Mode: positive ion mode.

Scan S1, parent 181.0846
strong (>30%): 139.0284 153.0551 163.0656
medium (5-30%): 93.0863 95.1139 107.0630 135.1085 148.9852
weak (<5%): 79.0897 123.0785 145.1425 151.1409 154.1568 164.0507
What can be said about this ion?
Best ion formula, uncertain: C10H13O3+. This scan alone may not settle the call. Some main peaks are unassigned, so the spectrum may be mixed. tR 11.1 min.

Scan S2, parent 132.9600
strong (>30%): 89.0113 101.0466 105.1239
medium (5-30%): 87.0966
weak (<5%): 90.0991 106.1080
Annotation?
Likely inorganic or metal-containing ion. This scan alone may not settle the call. (p = 0.78). tR 11.1 min.

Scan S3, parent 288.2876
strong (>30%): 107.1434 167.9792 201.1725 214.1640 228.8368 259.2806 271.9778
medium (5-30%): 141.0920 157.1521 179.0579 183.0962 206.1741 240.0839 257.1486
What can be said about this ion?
Best ion formula, uncertain: C17H38NO2+. This scan alone may not settle the call. Some main peaks are unassigned, so the spectrum may be mixed. tR 11.1 min.

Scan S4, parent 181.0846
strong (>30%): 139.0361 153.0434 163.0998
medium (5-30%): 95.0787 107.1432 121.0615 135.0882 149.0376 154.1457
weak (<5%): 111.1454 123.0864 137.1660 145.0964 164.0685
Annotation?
Best ion formula, uncertain: C10H13O3+. This scan alone may not settle the call. Some main peaks are unassigned, so the spectrum may be mixed. tR 11.1 min.

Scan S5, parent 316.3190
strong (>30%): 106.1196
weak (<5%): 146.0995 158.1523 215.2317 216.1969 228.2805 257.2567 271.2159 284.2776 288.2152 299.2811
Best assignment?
Best ion formula, uncertain: C19H42NO2+. This scan alone may not settle the call. Some main peaks are unassigned, so the spectrum may be mixed. tR 11.2 min.

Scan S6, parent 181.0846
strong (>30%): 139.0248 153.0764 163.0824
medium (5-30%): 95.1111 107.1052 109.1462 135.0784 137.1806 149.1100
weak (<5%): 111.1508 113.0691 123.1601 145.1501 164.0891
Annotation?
Best ion formula, uncertain: C10H13O3+. This scan alone may not settle the call. Some main peaks are unassigned, so the spectrum may be mixed. tR 11.2 min.

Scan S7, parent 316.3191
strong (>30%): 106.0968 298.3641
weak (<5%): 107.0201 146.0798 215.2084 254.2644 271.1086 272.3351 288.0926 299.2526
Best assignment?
Best ion formula, uncertain: C19H42NO2+. This scan alone may not settle the call. Some main peaks are unassigned, so the spectrum may be mixed. tR 11.2 min.

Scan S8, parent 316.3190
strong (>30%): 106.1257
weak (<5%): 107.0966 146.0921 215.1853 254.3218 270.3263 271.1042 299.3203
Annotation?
Best ion formula, uncertain: C19H42NO2+. This scan alone may not settle the call. Some main peaks are unassigned, so the spectrum may be mixed. tR 11.2 min.

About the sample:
Organism: Homo sapiens
Mass spectrometer: LTQ Orbitrap Velos (Thermo Scientific)
Preparation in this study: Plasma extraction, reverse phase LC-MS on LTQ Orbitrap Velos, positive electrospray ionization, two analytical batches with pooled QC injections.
This injection: material: maternal plasma
Data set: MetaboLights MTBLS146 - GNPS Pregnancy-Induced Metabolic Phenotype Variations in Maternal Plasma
